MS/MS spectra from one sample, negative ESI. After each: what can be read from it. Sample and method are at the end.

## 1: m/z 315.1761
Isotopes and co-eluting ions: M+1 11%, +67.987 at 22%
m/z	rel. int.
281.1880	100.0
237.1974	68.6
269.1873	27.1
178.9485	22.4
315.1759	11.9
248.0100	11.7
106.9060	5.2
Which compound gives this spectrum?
Precursor loses H2S to 281.1880. Formula candidates: C15H27N2O3S- (69% of fragment height). If right, neutral C15H28N2O3S, [M-H]-. If C15H27N2O3S-: fragment formulas: 281.1880 C15H25N2O3-, 269.1873 C14H25N2O3-, 237.1974 C14H25N2O-. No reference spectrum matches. Eluted at 1.2 min. Collision energy 25.

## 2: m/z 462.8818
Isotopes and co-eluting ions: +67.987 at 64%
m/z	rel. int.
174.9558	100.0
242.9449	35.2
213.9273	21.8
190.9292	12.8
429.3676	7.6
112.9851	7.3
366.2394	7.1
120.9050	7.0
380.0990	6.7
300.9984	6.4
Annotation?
Likely inorganic or metal-containing ion. A better scan would help confirm this. Eluted at 1.2 min. Collision energy 25.

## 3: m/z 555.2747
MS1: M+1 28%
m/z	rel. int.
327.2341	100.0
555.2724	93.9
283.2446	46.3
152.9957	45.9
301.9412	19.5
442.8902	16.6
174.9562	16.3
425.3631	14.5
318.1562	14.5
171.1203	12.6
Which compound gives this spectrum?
Likely the lipid LPG 22:6 (C28H45O9P, [M-H]-). A better scan would help confirm this. Eluted at 1.2 min. Collision energy 25.
Assigned peaks: 555.2724 = precursor | 327.2341 = C22H31O2- | 283.2446 = C21H31- | 152.9957 = C3H6O5P-

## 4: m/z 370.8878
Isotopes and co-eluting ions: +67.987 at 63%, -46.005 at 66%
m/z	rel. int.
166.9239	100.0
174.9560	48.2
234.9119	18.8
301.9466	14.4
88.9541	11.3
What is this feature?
Likely inorganic or metal-containing ion. A better scan would help confirm this. Eluted at 1.2 min. Collision energy 25.

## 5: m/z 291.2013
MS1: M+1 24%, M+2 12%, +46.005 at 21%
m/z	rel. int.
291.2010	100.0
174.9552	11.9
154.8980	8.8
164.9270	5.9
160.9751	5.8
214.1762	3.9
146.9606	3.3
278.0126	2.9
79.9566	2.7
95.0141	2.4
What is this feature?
Likely inorganic or metal-containing ion. Eluted at 1.3 min. Collision energy 25.

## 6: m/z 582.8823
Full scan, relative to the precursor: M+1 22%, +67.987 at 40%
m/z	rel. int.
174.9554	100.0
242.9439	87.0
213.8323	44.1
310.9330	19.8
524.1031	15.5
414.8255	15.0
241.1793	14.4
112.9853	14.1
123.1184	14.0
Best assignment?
Likely inorganic or metal-containing ion. Eluted at 1.3 min. Collision energy 25.

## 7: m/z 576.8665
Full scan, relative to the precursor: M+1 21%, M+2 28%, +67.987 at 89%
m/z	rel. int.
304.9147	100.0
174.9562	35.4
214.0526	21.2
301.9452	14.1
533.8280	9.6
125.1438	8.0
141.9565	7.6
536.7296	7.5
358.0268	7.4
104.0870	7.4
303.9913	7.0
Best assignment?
Likely inorganic or metal-containing ion. A better scan would help confirm this. Eluted at 1.3 min. Collision energy 25.

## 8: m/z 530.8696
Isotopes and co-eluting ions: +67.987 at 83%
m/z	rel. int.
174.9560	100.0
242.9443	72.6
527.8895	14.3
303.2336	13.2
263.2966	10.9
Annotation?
Likely inorganic or metal-containing ion. Eluted at 1.3 min. Collision energy 25.

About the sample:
Organism: Homo sapiens
Instrument: ABI Sciex 6600 TripleTOF
Study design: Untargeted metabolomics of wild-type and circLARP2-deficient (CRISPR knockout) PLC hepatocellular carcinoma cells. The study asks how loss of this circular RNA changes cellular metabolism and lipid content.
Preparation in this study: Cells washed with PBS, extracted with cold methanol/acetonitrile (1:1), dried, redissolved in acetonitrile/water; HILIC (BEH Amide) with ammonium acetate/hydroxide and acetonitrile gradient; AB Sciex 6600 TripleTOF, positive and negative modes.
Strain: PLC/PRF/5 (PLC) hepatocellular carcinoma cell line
Material: Cultured cells
Genotype: circLARP2 knockout
Sample: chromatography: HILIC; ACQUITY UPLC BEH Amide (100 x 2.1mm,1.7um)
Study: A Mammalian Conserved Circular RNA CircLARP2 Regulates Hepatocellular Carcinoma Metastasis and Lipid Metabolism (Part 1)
